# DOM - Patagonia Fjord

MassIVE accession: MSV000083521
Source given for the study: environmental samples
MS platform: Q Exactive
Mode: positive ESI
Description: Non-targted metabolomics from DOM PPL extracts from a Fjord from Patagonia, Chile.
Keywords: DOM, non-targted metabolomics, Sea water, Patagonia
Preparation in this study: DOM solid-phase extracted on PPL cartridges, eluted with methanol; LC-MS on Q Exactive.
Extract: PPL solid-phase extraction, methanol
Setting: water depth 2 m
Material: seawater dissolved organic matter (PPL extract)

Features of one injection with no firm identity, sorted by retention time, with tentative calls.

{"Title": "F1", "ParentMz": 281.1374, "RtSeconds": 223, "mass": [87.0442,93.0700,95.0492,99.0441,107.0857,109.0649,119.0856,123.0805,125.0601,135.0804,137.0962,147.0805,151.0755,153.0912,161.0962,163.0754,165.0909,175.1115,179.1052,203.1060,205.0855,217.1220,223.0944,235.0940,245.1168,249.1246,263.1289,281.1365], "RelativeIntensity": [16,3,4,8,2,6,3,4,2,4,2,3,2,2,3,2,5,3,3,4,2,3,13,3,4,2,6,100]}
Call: Best ion formula, uncertain: C13H22NaO5+. A better scan would help confirm this. Estimated probability 0.76.
Annotated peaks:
  281.1365: C13H22NaO5+ precursor
  235.0940: C11H16NaO4+
  223.0944: C10H16NaO4+
  203.1060: C13H15O2+
  179.1052: C9H16NaO2+
  175.1115: C12H15O+
  165.0909: C10H13O2+
  163.0754: C10H11O2+
  161.0962: C11H13O+
  153.0912: C9H13O2+
  151.0755: C9H11O2+
  147.0805: C10H11O+
  137.0962: C9H13O+
  125.0601: C7H9O2+
  119.0856: C9H11+
  109.0649: C7H9O+
  107.0857: C8H11+
  99.0441: C5H7O2+
  95.0492: C6H7O+
  93.0700: C7H9+
  87.0442: C4H7O2+

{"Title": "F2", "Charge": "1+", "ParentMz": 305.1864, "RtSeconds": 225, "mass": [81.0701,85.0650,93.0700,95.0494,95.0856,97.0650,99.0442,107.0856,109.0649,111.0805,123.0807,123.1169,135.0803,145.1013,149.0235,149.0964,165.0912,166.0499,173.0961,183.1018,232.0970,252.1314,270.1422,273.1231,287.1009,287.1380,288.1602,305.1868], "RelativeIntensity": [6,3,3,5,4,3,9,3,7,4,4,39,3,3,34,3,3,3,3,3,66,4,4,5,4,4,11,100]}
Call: [M+H]+ of C17H24N2O3; best candidate, uncertain: CC1(C)CC(NC(=O)c2ccc3c(c2)OCO3)CC(C)(C)N1. Estimated probability 0.63.
Annotated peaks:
  305.1868: C17H25N2O3+ precursor
  288.1602: C17H22NO3+
  232.0970: C13H14NO3+
  183.1018: C10H15O3+
  173.0961: C12H13O+
  166.0499: C8H8NO3+
  165.0912: C10H13O2+
  149.0235: C8H5O3+
  145.1013: C11H13+
  123.1169: C9H15+
  111.0805: C7H11O+
  109.0649: C7H9O+
  107.0856: C8H11+
  99.0442: C5H7O2+
  97.0650: C6H9O+
  95.0856: C7H11+
  95.0494: C6H7O+
  93.0700: C7H9+
  85.0650: C5H9O+
  81.0701: C6H9+
Chance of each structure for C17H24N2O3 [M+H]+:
  CC1(C)CC(NC(=O)c2ccc3c(c2)OCO3)CC(C)(C)N1, p=0.63
  CC1(C)CC(NC(=O)c2ccccc2C(=O)O)CC(C)(C)N1, p=0.05
  something else, p=0.32

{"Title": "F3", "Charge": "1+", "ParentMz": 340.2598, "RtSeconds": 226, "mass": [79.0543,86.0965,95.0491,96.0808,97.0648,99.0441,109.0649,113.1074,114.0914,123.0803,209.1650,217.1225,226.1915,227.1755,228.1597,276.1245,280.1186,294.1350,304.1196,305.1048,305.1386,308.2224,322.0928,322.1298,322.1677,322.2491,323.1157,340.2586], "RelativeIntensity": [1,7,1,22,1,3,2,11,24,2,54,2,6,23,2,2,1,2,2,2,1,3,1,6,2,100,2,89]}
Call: [M+H]+ of C18H33N3O3; best candidate, uncertain: O=C1CCCCCNC(=O)CCCCCNC(=O)CCCCCN1. Estimated probability 0.68.
Annotated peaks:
  340.2586: C18H34N3O3+ precursor
  322.2491: C18H32N3O2+
  227.1755: C12H23N2O2+
  226.1915: C12H24N3O+
  209.1650: C12H21N2O+
  114.0914: C6H12NO+
  113.1074: C6H13N2+
  96.0808: C6H10N+
  86.0965: C5H12N+
Chance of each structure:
  O=C1CCCCCNC(=O)CCCCCNC(=O)CCCCCN1 as [M+H]+, p=0.68
  6-[6-(6-aminohexanoylamino)hexanoylamino]hexanoic acid, NCCCCCC(=O)NCCCCCC(=O)NCCCCCC(=O)O as [M+H-H2O]+, p=0.03
  something else, p=0.29

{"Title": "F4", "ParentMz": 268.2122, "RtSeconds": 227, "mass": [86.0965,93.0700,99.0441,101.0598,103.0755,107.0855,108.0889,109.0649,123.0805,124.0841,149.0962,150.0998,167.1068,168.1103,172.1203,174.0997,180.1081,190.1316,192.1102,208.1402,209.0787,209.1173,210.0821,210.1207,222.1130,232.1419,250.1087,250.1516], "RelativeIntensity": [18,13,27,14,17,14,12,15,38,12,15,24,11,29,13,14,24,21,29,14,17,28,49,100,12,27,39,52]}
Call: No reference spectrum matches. No confident formula.

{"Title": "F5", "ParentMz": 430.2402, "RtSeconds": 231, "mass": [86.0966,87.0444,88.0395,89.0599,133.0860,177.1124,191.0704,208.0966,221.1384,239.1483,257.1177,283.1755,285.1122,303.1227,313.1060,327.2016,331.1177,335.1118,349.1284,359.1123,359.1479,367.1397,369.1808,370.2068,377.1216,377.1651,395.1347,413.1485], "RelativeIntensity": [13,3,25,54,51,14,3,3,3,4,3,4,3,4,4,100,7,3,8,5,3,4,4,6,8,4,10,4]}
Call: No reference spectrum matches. No confident formula. Low-mass fragments fit 89.0599 C4H9O2+, 88.0395 C3H6NO2+, 86.0966 C5H12N+. Possible markers: 89.0599 (polyethylene glycol unit).

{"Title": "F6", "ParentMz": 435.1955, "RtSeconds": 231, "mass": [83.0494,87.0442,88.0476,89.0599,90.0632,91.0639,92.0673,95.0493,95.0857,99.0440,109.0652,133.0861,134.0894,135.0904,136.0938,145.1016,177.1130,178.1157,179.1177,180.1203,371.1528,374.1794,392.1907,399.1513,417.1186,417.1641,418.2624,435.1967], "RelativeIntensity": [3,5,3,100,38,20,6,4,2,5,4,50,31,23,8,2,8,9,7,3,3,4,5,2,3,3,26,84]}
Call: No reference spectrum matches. No confident formula. Low-mass fragments fit 89.0599 C4H9O2+, 87.0442 C4H7O2+. Possible markers: 89.0599 (polyethylene glycol unit).

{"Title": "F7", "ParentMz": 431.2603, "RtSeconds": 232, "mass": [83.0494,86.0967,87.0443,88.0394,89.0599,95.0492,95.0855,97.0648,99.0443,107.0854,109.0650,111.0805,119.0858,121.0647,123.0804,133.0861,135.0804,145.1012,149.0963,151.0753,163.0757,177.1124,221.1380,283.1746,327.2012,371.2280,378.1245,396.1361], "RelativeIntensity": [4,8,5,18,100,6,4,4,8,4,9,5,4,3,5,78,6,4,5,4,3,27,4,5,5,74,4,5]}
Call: Likely formula C17H35NO10 ([M+NH4]+, ion C17H39N2O10+). Estimated probability 0.78.
Annotated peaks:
  371.2280: C16H35O9+
  327.2012: C14H31O8+
  283.1746: C12H27O7+
  177.1124: C8H17O4+
  111.0805: C7H11O+
  109.0650: C7H9O+
  99.0443: C5H7O2+
  95.0492: C6H7O+
  89.0599: C4H9O2+
  88.0394: C3H6NO2+
  87.0443: C4H7O2+
  86.0967: C5H12N+
Chance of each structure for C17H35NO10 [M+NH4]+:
  NC(=O)OCCOCCOCCOCCOCCOCCOCCOCCO (in silico), p=0.22
  something else, p=0.78

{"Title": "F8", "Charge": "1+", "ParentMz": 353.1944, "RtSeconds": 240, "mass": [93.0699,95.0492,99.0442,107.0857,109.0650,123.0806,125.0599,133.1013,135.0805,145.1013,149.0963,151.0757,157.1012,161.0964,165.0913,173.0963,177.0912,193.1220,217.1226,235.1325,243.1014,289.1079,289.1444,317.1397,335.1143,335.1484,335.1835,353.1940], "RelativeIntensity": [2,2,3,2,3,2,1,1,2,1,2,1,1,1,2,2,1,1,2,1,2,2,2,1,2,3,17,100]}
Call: Best ion formula, uncertain: C17H30NaO6+. A better scan would help confirm this. Estimated probability 0.79.
Annotated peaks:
  353.1940: C17H30NaO6+ precursor
  335.1835: C17H28NaO5+
  235.1325: C14H19O3+
  217.1226: C14H17O2+
  193.1220: C12H17O2+
  177.0912: C11H13O2+
  173.0963: C12H13O+
  165.0913: C10H13O2+
  161.0964: C11H13O+
  157.1012: C12H13+
  151.0757: C9H11O2+
  145.1013: C11H13+
  125.0599: C7H9O2+
  109.0650: C7H9O+
  107.0857: C8H11+
  99.0442: C5H7O2+
  95.0492: C6H7O+
  93.0699: C7H9+

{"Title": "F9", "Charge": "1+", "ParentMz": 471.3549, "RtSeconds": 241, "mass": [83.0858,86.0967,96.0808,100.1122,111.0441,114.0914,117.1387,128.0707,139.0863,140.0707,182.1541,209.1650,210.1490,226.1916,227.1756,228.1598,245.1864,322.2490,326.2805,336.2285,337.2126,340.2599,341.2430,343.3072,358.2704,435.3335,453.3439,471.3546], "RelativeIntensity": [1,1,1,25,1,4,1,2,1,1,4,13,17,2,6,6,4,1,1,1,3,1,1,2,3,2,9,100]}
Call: [M+H]+ of C24H46N4O5; a weak lead is NCCCCCCNC(=O)CCCCC(=O)NCCCCCCNC(=O)CCCCC(=O)O or something close to it. Estimated probability 0.52.
Annotated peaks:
  471.3546: C24H47N4O5+ precursor
  453.3439: C24H45N4O4+
  435.3335: C24H43N4O3+
  358.2704: C18H36N3O4+
  343.3072: C18H39N4O2+
  341.2430: C18H33N2O4+
  326.2805: C18H36N3O2+
  245.1864: C12H25N2O3+
  228.1598: C12H22NO3+
  227.1756: C12H23N2O2+
  226.1916: C12H24N3O+
  210.1490: C12H20NO2+
  209.1650: C12H21N2O+
  182.1541: C11H20NO+
  139.0863: C7H11N2O+
  128.0707: C6H10NO2+
  114.0914: C6H12NO+
  111.0441: C6H7O2+
  100.1122: C6H14N+
  96.0808: C6H10N+
  83.0858: C6H11+
Chance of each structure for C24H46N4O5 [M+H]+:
  NCCCCCCNC(=O)CCCCC(=O)NCCCCCCNC(=O)CCCCC(=O)O, p=0.40
  something else, p=0.60

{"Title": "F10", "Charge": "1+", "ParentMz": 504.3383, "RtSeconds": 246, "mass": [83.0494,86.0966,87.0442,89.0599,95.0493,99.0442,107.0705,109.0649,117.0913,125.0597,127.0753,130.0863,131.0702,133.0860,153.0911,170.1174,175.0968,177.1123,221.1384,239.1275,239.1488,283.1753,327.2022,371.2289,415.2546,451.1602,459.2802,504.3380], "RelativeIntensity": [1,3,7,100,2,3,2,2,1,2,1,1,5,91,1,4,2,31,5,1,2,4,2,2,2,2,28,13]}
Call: [M+NH4]+ of C22H46O11; best candidate, uncertain: CCOCCOCCOCCOCCOCCOCCOCCOCCOCCOCCO. Estimated probability 0.52.
Annotated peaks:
  504.3380: C22H50NO11+ precursor
  459.2802: C20H43O11+
  283.1753: C12H27O7+
  221.1384: C10H21O5+
  177.1123: C8H17O4+
  131.0702: C6H11O3+
  89.0599: C4H9O2+
  87.0442: C4H7O2+
Chance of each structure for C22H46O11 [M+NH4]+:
  CCOCCOCCOCCOCCOCCOCCOCCOCCOCCOCCO, p=0.52
  OCCOCCOCCOCCOCCCCOCCOCCOCCOCCOCCO, p=0.03
  something else, p=0.45

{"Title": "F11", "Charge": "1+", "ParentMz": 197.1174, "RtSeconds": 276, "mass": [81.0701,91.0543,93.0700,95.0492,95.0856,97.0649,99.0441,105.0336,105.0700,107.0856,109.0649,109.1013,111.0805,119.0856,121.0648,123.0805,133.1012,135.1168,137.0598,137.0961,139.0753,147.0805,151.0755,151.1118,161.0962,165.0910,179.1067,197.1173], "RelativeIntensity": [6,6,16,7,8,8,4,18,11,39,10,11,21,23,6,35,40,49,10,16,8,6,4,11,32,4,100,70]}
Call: [M+H]+ of C11H16O3; best candidate, uncertain: Loliolide, CC1(C)CC(O)CC2(C)OC(=O)C=C12. Class: Benzofurans. Estimated probability 0.63.
Annotated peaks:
  197.1173: C11H17O3+ precursor
  179.1067: C11H15O2+
  161.0962: C11H13O+
  151.1118: C10H15O+
  151.0755: C9H11O2+
  147.0805: C10H11O+
  139.0753: C8H11O2+
  137.0961: C9H13O+
  137.0598: C8H9O2+
  135.1168: C10H15+
  121.0648: C8H9O+
  119.0856: C9H11+
  111.0805: C7H11O+
  109.1013: C8H13+
  109.0649: C7H9O+
  107.0856: C8H11+
  105.0700: C8H9+
  105.0336: C7H5O+
  97.0649: C6H9O+
  95.0856: C7H11+
  95.0492: C6H7O+
  93.0700: C7H9+
  91.0543: C7H7+
  81.0701: C6H9+
Chance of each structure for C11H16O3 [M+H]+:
  Loliolide, CC1(C)CC(O)CC2(C)OC(=O)C=C12, p=0.63
  something else, p=0.37

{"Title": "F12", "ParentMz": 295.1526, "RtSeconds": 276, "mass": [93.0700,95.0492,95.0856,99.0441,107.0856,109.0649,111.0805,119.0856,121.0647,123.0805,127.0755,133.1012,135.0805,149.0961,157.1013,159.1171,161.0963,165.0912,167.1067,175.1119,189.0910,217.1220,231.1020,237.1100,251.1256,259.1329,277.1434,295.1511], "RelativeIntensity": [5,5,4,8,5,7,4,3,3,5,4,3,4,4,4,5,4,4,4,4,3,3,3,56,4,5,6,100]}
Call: Best ion formula, uncertain: C14H24NaO5+. Another ion of the same compound would help confirm this. Estimated probability 0.54.
Annotated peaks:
  295.1511: C14H24NaO5+ precursor
  251.1256: C12H20NaO4+
  237.1100: C11H18NaO4+
  217.1220: C14H17O2+
  189.0910: C12H13O2+
  175.1119: C12H15O+
  167.1067: C10H15O2+
  165.0912: C10H13O2+
  161.0963: C11H13O+
  159.1171: C12H15+
  157.1013: C12H13+
  127.0755: C7H11O2+
  121.0647: C8H9O+
  119.0856: C9H11+
  111.0805: C7H11O+
  109.0649: C7H9O+
  107.0856: C8H11+
  99.0441: C5H7O2+
  95.0856: C7H11+
  95.0492: C6H7O+
  93.0700: C7H9+

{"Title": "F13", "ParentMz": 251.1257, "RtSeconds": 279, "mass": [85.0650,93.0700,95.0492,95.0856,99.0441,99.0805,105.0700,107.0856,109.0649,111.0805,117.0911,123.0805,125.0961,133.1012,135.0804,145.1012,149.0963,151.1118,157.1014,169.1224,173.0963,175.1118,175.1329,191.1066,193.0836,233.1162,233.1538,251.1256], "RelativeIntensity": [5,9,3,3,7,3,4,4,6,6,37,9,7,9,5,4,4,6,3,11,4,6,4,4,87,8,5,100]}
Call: Likely formula C12H20O4 ([M+Na]+, ion C12H20NaO4+). Estimated probability 0.79.
Annotated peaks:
  251.1256: C12H20NaO4+ precursor
  193.0836: C9H14NaO3+
  191.1066: C12H15O2+
  175.1329: C9H19O3+
  175.1118: C12H15O+
  173.0963: C12H13O+
  169.1224: C10H17O2+
  151.1118: C10H15O+
  145.1012: C11H13+
  125.0961: C8H13O+
  117.0911: C6H13O2+
  111.0805: C7H11O+
  109.0649: C7H9O+
  107.0856: C8H11+
  105.0700: C8H9+
  99.0441: C5H7O2+
  93.0700: C7H9+
  85.0650: C5H9O+

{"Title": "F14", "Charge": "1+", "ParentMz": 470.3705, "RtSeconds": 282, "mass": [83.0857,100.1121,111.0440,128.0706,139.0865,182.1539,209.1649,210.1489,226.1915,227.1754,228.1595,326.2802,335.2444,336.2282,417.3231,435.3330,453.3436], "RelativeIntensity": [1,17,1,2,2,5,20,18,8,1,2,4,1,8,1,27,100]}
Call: [M+NH4]+ of C24H44N4O4; best candidate, uncertain: O=C1CCCCC(=O)NCCCCCCNC(=O)CCCCC(=O)NCCCCCCN1. Estimated probability 0.68.
Annotated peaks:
  453.3436: C24H45N4O4+
  435.3330: C24H43N4O3+
  226.1915: C12H24N3O+
  210.1489: C12H20NO2+
  209.1649: C12H21N2O+
  182.1539: C11H20NO+
  100.1121: C6H14N+
Chance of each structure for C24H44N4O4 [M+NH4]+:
  O=C1CCCCC(=O)NCCCCCCNC(=O)CCCCC(=O)NCCCCCCN1, p=0.68
  something else, p=0.32

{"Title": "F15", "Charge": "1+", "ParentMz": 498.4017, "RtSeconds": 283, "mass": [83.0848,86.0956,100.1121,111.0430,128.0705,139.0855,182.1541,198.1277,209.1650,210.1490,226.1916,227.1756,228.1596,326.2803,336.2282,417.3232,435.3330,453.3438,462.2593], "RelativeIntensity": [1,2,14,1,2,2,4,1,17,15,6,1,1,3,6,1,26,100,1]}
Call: Best ion formula, uncertain: C25H56NO8+. The call may need more than this one scan. Estimated probability 0.58.
Annotated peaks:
  453.3438: C23H49O8+
  435.3330: C23H47O7+
  210.1490: C12H20NO2+
Chance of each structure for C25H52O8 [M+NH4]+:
  CCCCCCCCCCCOCCOCCOCCOCCOCCOCCOCCO, p=0.35
  something else, p=0.65
